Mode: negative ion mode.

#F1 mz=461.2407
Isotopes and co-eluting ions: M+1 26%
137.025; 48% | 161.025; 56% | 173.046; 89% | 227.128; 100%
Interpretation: Ion formula probably C22H37O10-. Another ion of the same compound would help confirm this. Observed at 4.1 min. Energy setting: 30.
Assigned peaks: 227.128 = C12H19O4-; 173.046 = C7H9O5-; 161.025 = C9H5O3-; 137.025 = C7H5O3-

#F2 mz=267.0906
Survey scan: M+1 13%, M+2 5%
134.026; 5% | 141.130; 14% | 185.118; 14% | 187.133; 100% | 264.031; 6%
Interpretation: Ion formula probably C10H19O6S-. This scan alone may not settle the call. Observed at 4.1 min. Energy setting: 30.
Assigned peaks: 187.133 = C10H19O3-; 185.118 = C10H17O3-

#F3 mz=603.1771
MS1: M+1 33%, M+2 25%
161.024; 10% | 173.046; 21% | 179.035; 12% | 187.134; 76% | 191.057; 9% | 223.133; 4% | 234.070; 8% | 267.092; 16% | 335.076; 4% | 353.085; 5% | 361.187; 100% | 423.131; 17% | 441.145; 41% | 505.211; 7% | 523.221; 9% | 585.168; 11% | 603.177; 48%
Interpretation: Ion C26H35O14S-, likely [M-H]- of C26H36O14S; structure open. Observed at 4.1 min. Energy setting: 30.
Assigned peaks: 603.177 = C26H35O14S- precursor; 441.145 = C17H29O11S-; 361.187 = C17H29O8-; 353.085 = C16H17O9-; 335.076 = C16H15O8-; 267.092 = C10H19O6S-; 223.133 = C13H19O3-; 191.057 = C7H11O6-; 187.134 = C10H19O3-; 179.035 = C9H7O4-; 173.046 = C7H9O5-; 161.024 = C9H5O3-

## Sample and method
Source: Ipomoea batatas
Mass spectrometer: Shimadzu LCMS-9030
Material: leaves
Method: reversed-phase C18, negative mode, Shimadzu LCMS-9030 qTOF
Strain: Jane
Extract: 80% methanol
Sample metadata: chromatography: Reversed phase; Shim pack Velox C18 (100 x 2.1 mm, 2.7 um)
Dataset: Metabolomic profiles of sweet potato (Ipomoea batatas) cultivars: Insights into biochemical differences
